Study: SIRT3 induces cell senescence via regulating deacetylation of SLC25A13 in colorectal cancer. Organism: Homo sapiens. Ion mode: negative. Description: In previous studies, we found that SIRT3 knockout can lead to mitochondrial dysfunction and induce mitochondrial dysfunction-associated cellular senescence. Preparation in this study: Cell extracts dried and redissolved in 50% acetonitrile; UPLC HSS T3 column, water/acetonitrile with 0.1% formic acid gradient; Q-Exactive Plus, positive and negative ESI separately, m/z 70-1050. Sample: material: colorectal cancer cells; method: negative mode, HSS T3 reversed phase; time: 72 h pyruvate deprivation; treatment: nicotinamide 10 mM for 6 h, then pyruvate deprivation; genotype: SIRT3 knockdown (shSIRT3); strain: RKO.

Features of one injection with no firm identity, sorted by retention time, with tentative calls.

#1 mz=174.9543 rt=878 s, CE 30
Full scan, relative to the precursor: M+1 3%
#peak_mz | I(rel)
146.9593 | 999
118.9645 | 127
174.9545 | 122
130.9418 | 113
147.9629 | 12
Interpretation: Likely calcium adduct ion: CaC3H3O6-. (p = 0.89)

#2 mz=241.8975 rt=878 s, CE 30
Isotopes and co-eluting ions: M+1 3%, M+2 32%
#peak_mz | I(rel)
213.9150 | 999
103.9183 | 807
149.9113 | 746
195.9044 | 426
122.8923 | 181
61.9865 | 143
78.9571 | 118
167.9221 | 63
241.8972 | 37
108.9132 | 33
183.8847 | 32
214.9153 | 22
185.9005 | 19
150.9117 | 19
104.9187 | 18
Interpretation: Reads as inorganic or metal-containing ion. (p = 0.80)

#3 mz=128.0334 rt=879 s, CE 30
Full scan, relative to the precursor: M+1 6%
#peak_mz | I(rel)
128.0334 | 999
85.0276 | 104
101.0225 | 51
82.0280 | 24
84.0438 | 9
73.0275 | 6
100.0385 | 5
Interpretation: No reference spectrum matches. No formula scored well. Losses from the precursor: HCN to 101.0225, HNCO to 85.0276, CH2O2 to 82.0280.

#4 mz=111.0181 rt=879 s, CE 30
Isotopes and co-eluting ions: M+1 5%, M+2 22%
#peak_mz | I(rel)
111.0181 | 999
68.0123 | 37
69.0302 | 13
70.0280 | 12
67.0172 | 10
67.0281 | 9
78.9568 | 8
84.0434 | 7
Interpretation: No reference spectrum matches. No formula scored well. Losses from the precursor: HNCO to 68.0123, CO2 to 67.0281.

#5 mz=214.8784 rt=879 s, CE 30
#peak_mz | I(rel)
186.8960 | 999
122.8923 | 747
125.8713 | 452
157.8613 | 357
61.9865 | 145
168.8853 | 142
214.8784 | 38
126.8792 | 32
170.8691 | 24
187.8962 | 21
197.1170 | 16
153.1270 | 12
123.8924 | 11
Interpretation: Reads as inorganic or metal-containing ion. (p = 0.80)

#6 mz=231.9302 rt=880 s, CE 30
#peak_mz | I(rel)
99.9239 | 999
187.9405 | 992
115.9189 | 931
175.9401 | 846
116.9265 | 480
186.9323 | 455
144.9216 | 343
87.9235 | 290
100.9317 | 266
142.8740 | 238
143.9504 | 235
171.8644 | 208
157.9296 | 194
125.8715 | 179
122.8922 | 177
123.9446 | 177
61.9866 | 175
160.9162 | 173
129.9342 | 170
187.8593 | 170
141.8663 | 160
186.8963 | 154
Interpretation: Reads as inorganic or metal-containing ion. (p = 0.80)

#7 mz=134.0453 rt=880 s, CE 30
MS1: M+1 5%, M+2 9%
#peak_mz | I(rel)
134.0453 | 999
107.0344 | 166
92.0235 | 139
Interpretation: The ion is C4H8NO4-. This scan alone may not settle the call. (p = 0.97).
Peak assignments: 134.0453 = C4H8NO4- precursor; 107.0344 = C3H7O4-

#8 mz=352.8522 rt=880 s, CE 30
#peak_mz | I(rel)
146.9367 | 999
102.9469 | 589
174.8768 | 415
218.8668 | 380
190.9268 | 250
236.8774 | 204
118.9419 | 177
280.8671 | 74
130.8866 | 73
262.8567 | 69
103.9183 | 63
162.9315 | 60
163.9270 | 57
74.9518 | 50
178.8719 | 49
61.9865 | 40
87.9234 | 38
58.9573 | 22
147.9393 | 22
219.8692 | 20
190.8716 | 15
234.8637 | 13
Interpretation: Reads as inorganic or metal-containing ion. (p = 0.80)

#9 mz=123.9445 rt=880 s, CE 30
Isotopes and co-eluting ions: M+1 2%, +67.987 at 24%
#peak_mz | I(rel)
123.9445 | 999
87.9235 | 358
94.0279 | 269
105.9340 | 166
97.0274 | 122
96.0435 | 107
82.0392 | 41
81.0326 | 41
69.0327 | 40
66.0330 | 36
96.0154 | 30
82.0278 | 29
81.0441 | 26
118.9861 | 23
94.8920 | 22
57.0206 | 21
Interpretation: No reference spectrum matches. No formula scored well. Losses from the precursor: H2O to 105.9340, 2 H2O to 87.9235.

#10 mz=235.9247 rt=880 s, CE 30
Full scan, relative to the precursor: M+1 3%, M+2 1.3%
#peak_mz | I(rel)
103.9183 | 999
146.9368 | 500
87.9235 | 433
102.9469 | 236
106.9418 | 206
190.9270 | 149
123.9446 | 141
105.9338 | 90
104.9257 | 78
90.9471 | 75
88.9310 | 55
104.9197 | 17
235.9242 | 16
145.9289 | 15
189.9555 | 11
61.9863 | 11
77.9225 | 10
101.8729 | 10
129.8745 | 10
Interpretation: Reads as inorganic or metal-containing ion. (p = 0.80)

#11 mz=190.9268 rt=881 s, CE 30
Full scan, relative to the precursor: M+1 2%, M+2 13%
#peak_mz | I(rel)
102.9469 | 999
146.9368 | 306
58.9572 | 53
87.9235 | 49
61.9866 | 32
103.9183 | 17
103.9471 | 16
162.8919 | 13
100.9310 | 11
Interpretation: Reads as inorganic or metal-containing ion. (p = 0.80)

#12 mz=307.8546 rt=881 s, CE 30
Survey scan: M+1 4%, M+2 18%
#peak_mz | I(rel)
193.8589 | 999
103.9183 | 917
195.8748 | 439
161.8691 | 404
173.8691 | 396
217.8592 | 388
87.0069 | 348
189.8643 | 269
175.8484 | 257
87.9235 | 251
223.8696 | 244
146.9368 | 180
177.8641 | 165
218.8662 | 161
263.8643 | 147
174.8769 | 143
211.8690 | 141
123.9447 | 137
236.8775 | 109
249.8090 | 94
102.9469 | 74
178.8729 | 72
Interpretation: Reads as inorganic or metal-containing ion. (p = 0.80)

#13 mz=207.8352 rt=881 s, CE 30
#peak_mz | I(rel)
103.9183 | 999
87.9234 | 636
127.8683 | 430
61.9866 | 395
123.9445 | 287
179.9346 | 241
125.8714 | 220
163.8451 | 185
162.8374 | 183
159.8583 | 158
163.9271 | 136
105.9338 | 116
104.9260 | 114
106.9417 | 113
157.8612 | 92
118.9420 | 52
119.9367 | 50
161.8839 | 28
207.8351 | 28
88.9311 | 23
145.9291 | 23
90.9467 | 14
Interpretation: Reads as inorganic or metal-containing ion. (p = 0.80) The spectrum may be mixed.

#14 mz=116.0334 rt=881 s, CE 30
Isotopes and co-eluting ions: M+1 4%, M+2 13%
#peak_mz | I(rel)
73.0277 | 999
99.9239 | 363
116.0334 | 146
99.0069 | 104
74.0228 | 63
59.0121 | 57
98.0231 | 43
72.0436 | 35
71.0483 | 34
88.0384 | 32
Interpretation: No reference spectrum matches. No formula scored well. Losses from the precursor: NH3 to 99.0069, HNCO to 73.0277.

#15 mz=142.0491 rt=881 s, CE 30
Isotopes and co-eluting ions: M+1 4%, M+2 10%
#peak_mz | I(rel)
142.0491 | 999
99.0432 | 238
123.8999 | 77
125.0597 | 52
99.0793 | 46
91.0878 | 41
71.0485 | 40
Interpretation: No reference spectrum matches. No formula scored well. Losses from the precursor: HNCO to 99.0432.

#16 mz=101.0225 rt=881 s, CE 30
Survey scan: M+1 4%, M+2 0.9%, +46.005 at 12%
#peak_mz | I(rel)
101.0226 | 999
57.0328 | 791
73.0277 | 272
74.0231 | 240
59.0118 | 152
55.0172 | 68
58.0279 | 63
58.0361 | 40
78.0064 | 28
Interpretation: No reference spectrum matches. No formula scored well. Losses from the precursor: CO to 73.0277, C2H2O to 59.0118, CO2 to 57.0328.

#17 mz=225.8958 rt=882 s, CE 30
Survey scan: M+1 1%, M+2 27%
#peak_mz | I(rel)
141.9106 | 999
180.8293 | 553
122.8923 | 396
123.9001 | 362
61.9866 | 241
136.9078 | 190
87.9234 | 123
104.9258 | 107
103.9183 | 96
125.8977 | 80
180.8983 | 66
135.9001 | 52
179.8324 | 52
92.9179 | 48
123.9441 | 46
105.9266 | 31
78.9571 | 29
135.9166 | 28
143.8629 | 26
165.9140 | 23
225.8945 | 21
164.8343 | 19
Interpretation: Reads as inorganic or metal-containing ion. (p = 0.80)

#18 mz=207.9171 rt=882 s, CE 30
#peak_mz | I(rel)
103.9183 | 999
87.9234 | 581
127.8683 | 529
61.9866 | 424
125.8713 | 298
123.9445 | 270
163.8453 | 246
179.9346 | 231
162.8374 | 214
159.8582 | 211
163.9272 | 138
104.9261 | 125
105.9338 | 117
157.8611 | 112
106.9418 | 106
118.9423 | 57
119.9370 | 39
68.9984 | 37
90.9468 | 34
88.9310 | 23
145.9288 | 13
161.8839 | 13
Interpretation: Reads as inorganic or metal-containing ion. This scan alone may not settle the call. (p = 0.78) The spectrum may be mixed.

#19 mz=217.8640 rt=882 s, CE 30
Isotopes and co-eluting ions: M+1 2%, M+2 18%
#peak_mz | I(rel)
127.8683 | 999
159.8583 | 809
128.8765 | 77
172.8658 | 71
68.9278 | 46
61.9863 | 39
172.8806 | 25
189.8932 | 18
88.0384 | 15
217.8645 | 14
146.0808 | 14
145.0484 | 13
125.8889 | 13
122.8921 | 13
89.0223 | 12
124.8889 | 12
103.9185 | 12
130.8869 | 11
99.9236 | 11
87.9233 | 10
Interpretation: Reads as inorganic or metal-containing ion. (p = 0.80)

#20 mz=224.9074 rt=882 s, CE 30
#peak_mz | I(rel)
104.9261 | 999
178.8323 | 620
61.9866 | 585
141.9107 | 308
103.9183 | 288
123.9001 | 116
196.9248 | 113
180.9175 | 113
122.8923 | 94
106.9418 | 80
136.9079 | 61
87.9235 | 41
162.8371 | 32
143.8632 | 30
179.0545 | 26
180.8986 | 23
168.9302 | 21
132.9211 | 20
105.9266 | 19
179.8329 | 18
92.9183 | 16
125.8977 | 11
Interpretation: Reads as inorganic or metal-containing ion. (p = 0.80) The spectrum may be mixed.

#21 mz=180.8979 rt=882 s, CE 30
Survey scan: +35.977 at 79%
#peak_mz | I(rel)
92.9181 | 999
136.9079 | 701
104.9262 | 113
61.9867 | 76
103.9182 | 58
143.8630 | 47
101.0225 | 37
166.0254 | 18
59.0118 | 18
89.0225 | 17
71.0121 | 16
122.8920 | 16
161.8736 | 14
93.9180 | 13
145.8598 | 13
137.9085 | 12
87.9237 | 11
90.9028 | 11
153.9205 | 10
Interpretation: Reads as inorganic or metal-containing ion. (p = 0.80)

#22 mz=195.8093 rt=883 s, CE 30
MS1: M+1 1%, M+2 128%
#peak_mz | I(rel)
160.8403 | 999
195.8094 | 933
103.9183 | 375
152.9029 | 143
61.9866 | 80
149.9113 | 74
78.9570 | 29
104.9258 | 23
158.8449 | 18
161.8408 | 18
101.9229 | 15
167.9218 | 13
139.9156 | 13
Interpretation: Reads as inorganic or metal-containing ion. (p = 0.80)
